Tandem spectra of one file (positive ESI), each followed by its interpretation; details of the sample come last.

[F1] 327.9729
* 109.0332=4
* 114.9949=5 = C5H4ClO+
* 140.9969=10
* 142.0057=28 = C6H5ClNO+
* 143.0123=4
* 144.0056=9 = C6HF3N+
* 160.9791=4
* 178.9751=4 = C6HClF3N+•
* 264.9834=17
* 266.9808=6
* 291.9957=26 = C9H5ClF6NO+ (HCl lost)
* 293.0046=19 = C9H6ClF6NO+•
* 293.9927=10
* 295.0039=6
* 325.3219=6
* 327.9723=100 = C9H6Cl2F6NO+ (precursor)
Assignment: Ion C9H6Cl2F6NO+, likely [M+H]+ of C9H5Cl2F6NO; structure open. Estimated probability 0.88. Eluted at 391 s.
Structure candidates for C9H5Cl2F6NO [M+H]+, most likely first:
  0.48 2,5-dichloro-4-(1,1,2,3,3,3-hexafluoropropoxy)aniline, Nc1cc(Cl)c(OC(F)(F)C(F)C(F)(F)F)cc1Cl
  0.03 Nc1c(Cl)cc(OC(F)(F)C(F)C(F)(F)F)cc1Cl (in silico)
  0.49 other

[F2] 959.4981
* 109.0288=2 = C6H5O2+
* 169.0500=3 = C8H9O4+
* 170.0571=1 = C8H10O4+•
* 331.1021=1
* 485.1286=1
* 488.2357=1
* 488.7367=1
* 899.4841=1
* 956.4833=1
* 956.9965=1
* 957.4908=1
* 959.4985=100 = C49H76NaO17+ (precursor)
Assignment: Best ion formula, uncertain: C49H76NaO17+. This scan alone may not settle the call. Estimated probability 0.82. Eluted at 404 s.

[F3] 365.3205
* 143.0859=12 = C11H11+
* 145.1012=12 = C11H13+
* 155.0867=34 = C12H11+
* 169.1019=43 = C13H13+
* 170.1094=44 = C13H14+•
* 171.1169=33 = C13H15+
* 181.1019=12 = C14H13+
* 183.1148=19
* 184.1234=26
* 196.1272=27
* 197.1303=15
* 210.1404=18 = C16H18+•
* 211.1482=100 = C16H19+
* 212.1516=26
* 237.1649=21 = C18H21+
* 252.1857=34
* 283.2413=53 = C21H31+ (C6H10 lost)
* 284.2442=13
* 297.2566=16
* 309.2623=26
* 323.2734=15 = C24H35+ (C3H6 lost)
* 365.3204=41 = C27H41+ (precursor)
Assignment: Best ion formula, uncertain: C27H41+. Estimated probability 0.75. Eluted at 407 s.
Structure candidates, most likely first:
  0.09 Cc1cc2c(c3c1C(C(C)CCCC(C)C)CC3)CCC1CC(O)CCC21C as [M+H-H2O]+
  0.05 Cc1c2c(cc3c1CCC1(C)C3CCC1C(C)CCCC(C)C)C=CCC2 as [M+H]+
  0.86 other

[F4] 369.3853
* 161.1377=6
* 283.2611=6
* 324.3271=100 = C21H42NO+ (C2H7N lost)
* 325.3322=28
* 369.3817=17 = C23H49N2O+ (precursor)
Assignment: [M+H]+ of C23H48N2O; probably Stearamidopropyl dimethylamine, CCCCCCCCCCCCCCCCCC(=O)NCCCN(C)C or a near isomer. Class: Fatty Acyls. Estimated probability 0.80. Eluted at 442 s.
Structure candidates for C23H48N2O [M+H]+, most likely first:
  0.80 Stearamidopropyl dimethylamine, CCCCCCCCCCCCCCCCCC(=O)NCCCN(C)C
  0.20 other

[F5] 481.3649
* 95.0865=16 = C7H11+
* 107.0861=13 = C8H11+
* 109.1007=13 = C8H13+
* 121.1025=14 = C9H13+
* 135.1178=13 = C10H15+
* 149.1324=19 = C11H17+
* 159.1161=16
* 161.1326=19 = C12H17+
* 163.1479=29 = C12H19+
* 165.0916=52 = C10H13O2+
* 175.1496=21 = C13H19+
* 177.1629=16
* 189.1662=16
* 201.1631=17
* 203.1806=20 = C15H23+
* 215.1794=20 = C16H23+
* 219.1751=20 = C15H23O+
* 229.1958=15 = C17H25+
* 247.2063=12 = C17H27O+
* 423.3634=33
* 441.3749=20 = C30H49O2+ (HNaO lost)
* 481.3670=100 = C30H50NaO3+ (precursor)
Assignment: Ion C30H50NaO3+, likely [M+Na]+ of C30H50O3; structure open. Estimated probability 0.85. Eluted at 445 s.

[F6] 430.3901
* 85.0295=8 = C4H5O2+
* 165.0947=7
* 311.2951=100 = C20H39O2+
* 312.2997=21
* 430.3929=9 = C25H52NO4+ (precursor)
Assignment: Composition C25H52NO4+; not identified further. This scan alone may not settle the call. Estimated probability 0.94. Eluted at 448 s.

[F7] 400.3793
* 83.0864=6 = C6H11+
* 115.9670=6
* 117.9584=5
* 159.9765=5
* 309.2802=5
* 311.2964=100 = C20H39O2+ (C4H11NO lost)
* 312.2954=31
* 400.3814=14 = C24H50NO3+ (precursor)
Assignment: Best ion formula, uncertain: C24H50NO3+. This scan alone may not settle the call. Estimated probability 0.88. Eluted at 465 s.
Structure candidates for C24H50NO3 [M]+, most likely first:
  0.34 2-hydroxyethyl-dimethyl-(2-octadecanoyloxyethyl)azanium, CCCCCCCCCCCCCCCCCC(=O)OCC[N+](C)(C)CCO
  0.66 other

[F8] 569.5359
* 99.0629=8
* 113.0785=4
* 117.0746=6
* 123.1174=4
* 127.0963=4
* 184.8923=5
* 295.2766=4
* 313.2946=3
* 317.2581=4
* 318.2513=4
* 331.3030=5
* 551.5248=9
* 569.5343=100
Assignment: Reads as inorganic or metal-containing ion. This scan alone may not settle the call. Estimated probability 0.72. Eluted at 508 s.

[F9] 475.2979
* 251.0478=98 = C12H12O4P+
* 252.0504=18
* 307.1099=100 = C16H20O4P+
* 308.1157=24
* 363.1723=94 = C20H28O4P+
* 364.1760=21
* 365.1786=8
* 419.2381=7 = C24H36O4P+ (C4H8 lost)
* 473.3456=5
Assignment: Ion C28H44O4P+, likely [M+H]+ of C28H43O4P; structure open. Class: Organic phosphoric acids and derivatives. Estimated probability 0.90. Eluted at 509 s.
Structure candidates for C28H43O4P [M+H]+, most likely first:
  0.30 bis(2,4-ditert-butylphenyl) hydrogen phosphate, CC(C)(C)c1ccc(OP(=O)(O)Oc2ccc(C(C)(C)C)cc2C(C)(C)C)c(C(C)(C)C)c1
  0.07 bis(2,6-ditert-butylphenyl) hydrogen phosphate, CC(C)(C)c1cccc(C(C)(C)C)c1OP(=O)(O)Oc1c(C(C)(C)C)cccc1C(C)(C)C
  0.04 CC(C)(C)CC(C)(C)c1ccc(OP(=O)(O)Oc2ccc(C(C)(C)CC(C)(C)C)cc2)cc1
  0.03 bis(3,5-ditert-butylphenyl) hydrogen phosphate, CC(C)(C)c1cc(OP(=O)(O)Oc2cc(C(C)(C)C)cc(C(C)(C)C)c2)cc(C(C)(C)C)c1
  0.56 other

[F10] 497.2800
* 441.2185=26 = C24H35NaO4P+ (C4H8 lost)
* 442.2206=8
* 494.5531=7
* 495.5703=5
* 497.2816=100 = C28H43NaO4P+ (precursor)
Assignment: Ion C28H43NaO4P+, likely [M+Na]+ of C28H43O4P; structure open. Class: Organic phosphoric acids and derivatives. Another ion of the same compound would help confirm this. Estimated probability 0.84. Eluted at 509 s.

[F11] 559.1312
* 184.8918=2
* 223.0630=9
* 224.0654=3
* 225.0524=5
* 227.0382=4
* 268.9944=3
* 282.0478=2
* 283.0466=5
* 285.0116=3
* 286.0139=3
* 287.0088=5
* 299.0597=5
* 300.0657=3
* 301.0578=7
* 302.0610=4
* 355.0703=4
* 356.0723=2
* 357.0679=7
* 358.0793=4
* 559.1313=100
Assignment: Reads as siloxane background ion. This scan alone may not settle the call. Estimated probability 0.93. Eluted at 512 s.

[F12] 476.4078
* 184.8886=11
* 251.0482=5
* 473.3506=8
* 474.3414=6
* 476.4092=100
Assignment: Composition C28H55NNaO3+; not identified further. Another ion of the same compound would help confirm this. Eluted at 555 s.

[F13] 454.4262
* 85.1018=6 = C6H13+
* 93.0706=5 = C7H9+
* 121.1021=10 = C9H13+
* 138.1282=67 = C9H16N+
* 139.1313=7
* 166.1232=68 = C10H16NO+
* 167.1265=8
* 184.1337=48 = C10H18NO2+
* 185.1367=6
* 268.3003=20 = C18H38N+
* 269.3036=5
* 270.3161=100 = C18H40N+
* 271.3190=21
* 408.4202=27 = C27H54NO+ (CH2O2 lost)
* 409.4240=9
* 436.4144=22 = C28H54NO2+ (H2O lost)
* 437.4183=8
Assignment: Tentatively 10-(octadecylamino)-10-oxodecanoic acid, CCCCCCCCCCCCCCCCCCNC(=O)CCCCCCCCC(=O)O or a related isomer (C28H55NO3, [M+H]+). Class: Fatty Acyls. Estimated probability 0.69. Eluted at 556 s.
Structure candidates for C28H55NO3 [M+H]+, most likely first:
  0.69 10-(octadecylamino)-10-oxodecanoic acid, CCCCCCCCCCCCCCCCCCNC(=O)CCCCCCCCC(=O)O
  0.31 other

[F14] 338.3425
* 69.0709=42 = C5H9+
* 81.0707=57 = C6H9+
* 83.0859=93 = C6H11+
* 93.0706=34 = C7H9+
* 95.0866=53 = C7H11+
* 97.0659=49 = C6H9O+
* 97.1024=100 = C7H13+
* 100.0762=42 = C5H10NO+
* 107.0853=53 = C8H11+
* 109.1021=62 = C8H13+
* 111.0812=51 = C7H11O+
* 114.0922=58 = C6H12NO+
* 121.1014=70 = C9H13+
* 125.0964=35 = C8H13O+
* 128.1054=28
* 135.1172=92 = C10H15+
* 139.1118=33 = C9H15O+
* 149.1323=52 = C11H17+
* 163.1483=34 = C12H19+
* 303.3042=32 = C22H39+ (H2O + NH3 lost)
* 321.3137=38
* 338.3429=73 = C22H44NO+ (precursor)
Assignment: Ion C22H44NO+, likely [M+H]+ of C22H43NO; structure open. Class: Fatty Acyls. Estimated probability 0.96. Eluted at 558 s.

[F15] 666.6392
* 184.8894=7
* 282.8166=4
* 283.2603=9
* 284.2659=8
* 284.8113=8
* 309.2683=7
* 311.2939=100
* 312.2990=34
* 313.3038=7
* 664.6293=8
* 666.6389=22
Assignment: Reads as siloxane background ion. This scan alone may not settle the call. Estimated probability 0.93. Eluted at 565 s.

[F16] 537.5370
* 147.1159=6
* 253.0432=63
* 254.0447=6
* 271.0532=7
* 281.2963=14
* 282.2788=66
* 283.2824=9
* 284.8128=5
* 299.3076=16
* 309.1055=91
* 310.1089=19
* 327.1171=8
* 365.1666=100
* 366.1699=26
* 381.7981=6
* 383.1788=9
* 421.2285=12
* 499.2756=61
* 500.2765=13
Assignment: Composition C34H69N2O2+; not identified further. Some main peaks are unassigned, so the spectrum may be mixed. Eluted at 588 s.

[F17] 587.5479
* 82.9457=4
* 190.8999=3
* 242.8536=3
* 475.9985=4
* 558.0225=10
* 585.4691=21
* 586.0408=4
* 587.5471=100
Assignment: Composition C36H72N2NaO2+; not identified further. Another ion of the same compound would help confirm this. Eluted at 597 s.

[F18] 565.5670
* 281.2958=19 = C18H37N2+
* 282.2799=99 = C18H36NO+
* 283.2833=20
* 299.3056=23 = C18H39N2O+
* 300.3091=5
* 309.3275=17 = C20H41N2+
* 310.3114=100 = C20H40NO+
* 311.3144=22
* 327.3375=21 = C20H43N2O+
* 328.3405=5
* 565.5657=7 = C36H73N2O2+ (precursor)
Assignment: [M+H]+ of C36H72N2O2; probably N-[2-(hexadecanoylamino)ethyl]octadecanamide, CCCCCCCCCCCCCCCCCC(=O)NCCNC(=O)CCCCCCCCCCCCCCC or a near isomer. Class: Fatty Acyls. Estimated probability 0.73. Eluted at 604 s.
Structure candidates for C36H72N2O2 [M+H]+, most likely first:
  0.73 N-[2-(hexadecanoylamino)ethyl]octadecanamide, CCCCCCCCCCCCCCCCCC(=O)NCCNC(=O)CCCCCCCCCCCCCCC
  0.27 other

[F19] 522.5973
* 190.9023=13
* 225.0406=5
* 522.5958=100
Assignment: Best ion formula, uncertain: C36H76N+. This scan alone may not settle the call. Eluted at 608 s.

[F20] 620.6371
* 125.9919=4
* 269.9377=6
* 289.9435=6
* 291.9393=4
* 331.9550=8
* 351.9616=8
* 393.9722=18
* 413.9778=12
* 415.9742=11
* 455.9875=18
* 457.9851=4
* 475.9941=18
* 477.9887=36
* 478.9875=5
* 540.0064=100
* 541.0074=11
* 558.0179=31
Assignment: Reads as inorganic or metal-containing ion. Estimated probability 0.80. Eluted at 608 s.

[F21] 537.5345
* 223.0595=6
* 256.2598=5
* 281.2943=15
* 282.2796=100 = C18H36NO+
* 283.2826=24
* 299.3062=21 = C18H39N2O+
* 300.3128=7
* 309.1076=5
* 318.7912=17
* 319.7976=4
* 320.7935=4
* 336.8030=9
* 363.7937=11
* 365.1650=4
* 381.8003=10
* 408.7875=10
* 426.7979=11
* 453.7853=7
* 489.8083=6
Assignment: Tentatively N-[2-(hexadecanoylamino)ethyl]hexadecanamide, CCCCCCCCCCCCCCCC(=O)NCCNC(=O)CCCCCCCCCCCCCCC or a related isomer (C34H68N2O2, [M+H]+). Class: Fatty Acyls. Estimated probability 0.65. Eluted at 629 s.
Structure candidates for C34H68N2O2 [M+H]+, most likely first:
  0.65 N-[2-(hexadecanoylamino)ethyl]hexadecanamide, CCCCCCCCCCCCCCCC(=O)NCCNC(=O)CCCCCCCCCCCCCCC
  0.35 other

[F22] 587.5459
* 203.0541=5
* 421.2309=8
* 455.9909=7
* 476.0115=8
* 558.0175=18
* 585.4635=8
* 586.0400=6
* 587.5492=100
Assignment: Composition C36H72N2NaO2+; not identified further. Another ion of the same compound would help confirm this. Eluted at 634 s.

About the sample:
Organism: Acinonyx jubatus
Instrument: maXis
Study design: Fecal metabolomes of captive cheetahs were profiled during a planned diet change, as part of a study of cheetah liver necrosis syndrome.
Material: feces
Treatment: diet transition phase 2
Method: C18 UHPLC, maXis Q-TOF, positive mode
Extract: 50% methanol
Data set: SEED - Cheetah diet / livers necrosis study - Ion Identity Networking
Tags: cheetah, liver, diet, food, fecal
